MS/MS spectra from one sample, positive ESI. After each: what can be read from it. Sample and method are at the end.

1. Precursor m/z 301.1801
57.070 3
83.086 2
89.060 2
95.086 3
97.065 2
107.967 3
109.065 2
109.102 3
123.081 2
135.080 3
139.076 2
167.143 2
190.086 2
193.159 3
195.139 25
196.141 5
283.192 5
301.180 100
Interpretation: Tentative composition C19H25O3+. RT 330 s.
Ranked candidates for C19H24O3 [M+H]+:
- adrenosterone, CC12CC(=O)C3C(CCC4=CC(=O)CCC43C)C1CCC2=O (0.25)
- CC12CC(=O)C3C(CCC4CC(=O)C=CC43C)C1CCC2=O (0.14)
- CC12CCCC1C1C(=O)C(=O)C3=CC(=O)CCC3(C)C1CC2 (0.04)
- other (0.57)
Assigned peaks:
- 57.070: C4H9+
- 83.086: C6H11+
- 95.086: C7H11+
- 97.065: C6H9O+
- 109.065: C7H9O+
- 109.102: C8H13+
- 135.080: C9H11O+
- 139.076: C8H11O2+
- 167.143: C11H19O+
- 193.159: C13H21O+
- 195.139: C12H19O2+
- 301.180: C19H25O3+ precursor

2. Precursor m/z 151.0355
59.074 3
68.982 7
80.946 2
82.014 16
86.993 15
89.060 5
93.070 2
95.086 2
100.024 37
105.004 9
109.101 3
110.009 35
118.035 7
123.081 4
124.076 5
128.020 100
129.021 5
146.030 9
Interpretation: Likely magnesium adduct ion: MgC5H7N2O2+. RT 335 s.

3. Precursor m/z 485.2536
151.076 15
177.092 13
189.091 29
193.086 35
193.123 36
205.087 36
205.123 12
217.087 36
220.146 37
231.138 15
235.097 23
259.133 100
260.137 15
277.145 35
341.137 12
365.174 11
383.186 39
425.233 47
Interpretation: Likely formula C28H36O7 ([M+H]+, ion C28H37O7+). RT 335 s.
Ranked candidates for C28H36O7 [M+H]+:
- CCCc1c(OCCCOc2ccc(C(C)=O)c(OC)c2CCC)ccc2c1OC(C(=O)O)CC2 (0.39)
- other (0.61)
Assigned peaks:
- 151.076: C9H11O2+
- 177.092: C11H13O2+
- 189.091: C12H13O2+
- 193.086: C11H13O3+
- 193.123: C12H17O2+
- 205.087: C12H13O3+
- 205.123: C13H17O2+
- 217.087: C13H13O3+
- 220.146: C14H20O2+•
- 231.138: C15H19O2+
- 235.097: C13H15O4+
- 259.133: C16H19O3+
- 277.145: C16H21O4+
- 341.137: C20H21O5+
- 365.174: C23H25O4+
- 383.186: C23H27O5+
- 425.233: C26H33O5+ (loss of C2H4O2)

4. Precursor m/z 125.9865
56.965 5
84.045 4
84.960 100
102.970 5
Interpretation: Likely calcium adduct ion: CaC3H4NO2+. RT 339 s.

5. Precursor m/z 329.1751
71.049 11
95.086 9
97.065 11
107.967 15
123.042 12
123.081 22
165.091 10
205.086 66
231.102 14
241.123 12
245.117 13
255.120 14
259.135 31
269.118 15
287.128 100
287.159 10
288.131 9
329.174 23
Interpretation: Likely formula C20H24O4 ([M+H]+, ion C20H25O4+). RT 340 s.
Assigned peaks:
- 71.049: C4H7O+
- 95.086: C7H11+
- 97.065: C6H9O+
- 165.091: C10H13O2+
- 205.086: C12H13O3+
- 231.102: C14H15O3+ (loss of C6H10O)
- 241.123: C16H17O2+ (loss of C4H8O2)
- 245.117: C15H17O3+ (loss of C5H8O)
- 269.118: C17H17O3+ (loss of C3H8O)
- 287.128: C17H19O4+ (loss of C3H6)
- 329.174: C20H25O4+ precursor

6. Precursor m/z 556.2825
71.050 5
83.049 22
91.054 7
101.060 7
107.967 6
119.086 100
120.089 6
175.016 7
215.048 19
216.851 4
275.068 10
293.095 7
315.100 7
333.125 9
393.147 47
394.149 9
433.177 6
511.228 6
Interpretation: Low-mass fragments fit 119.086 C9H11+, 91.054 C7H7+, 83.049 C5H7O+. No formula scored well. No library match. RT 341 s.

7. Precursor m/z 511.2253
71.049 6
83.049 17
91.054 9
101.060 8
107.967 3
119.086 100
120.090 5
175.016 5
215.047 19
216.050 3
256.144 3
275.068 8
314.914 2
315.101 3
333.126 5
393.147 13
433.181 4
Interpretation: Tentative composition C29H36O6P+. RT 341 s.
Ranked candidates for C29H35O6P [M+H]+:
- CC(C)(c1ccccc1)c1ccc(OP2(=O)OCC(CO)(CO)CO2)c(C(C)(C)c2ccccc2)c1 (in silico) (0.10)
- other (0.90)
Assigned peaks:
- 71.049: C4H7O+
- 83.049: C5H7O+
- 91.054: C7H7+
- 101.060: C5H9O2+
- 119.086: C9H11+
- 175.016: C6H8O4P+
- 215.047: C9H12O4P+
- 275.068: C11H16O6P+
- 333.126: C18H22O4P+

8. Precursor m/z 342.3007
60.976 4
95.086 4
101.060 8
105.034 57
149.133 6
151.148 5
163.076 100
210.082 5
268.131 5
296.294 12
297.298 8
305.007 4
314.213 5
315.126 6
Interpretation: The ion is C20H40NO3+. RT 342 s.

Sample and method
Species: Homo sapiens
MS platform: Q Exactive
Material: tooth crown (enamel and dentin)
Treatment: peroxymonosulfate bleaching
Method: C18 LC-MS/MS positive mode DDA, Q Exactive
Dataset: phase 3 300 human teeth samples
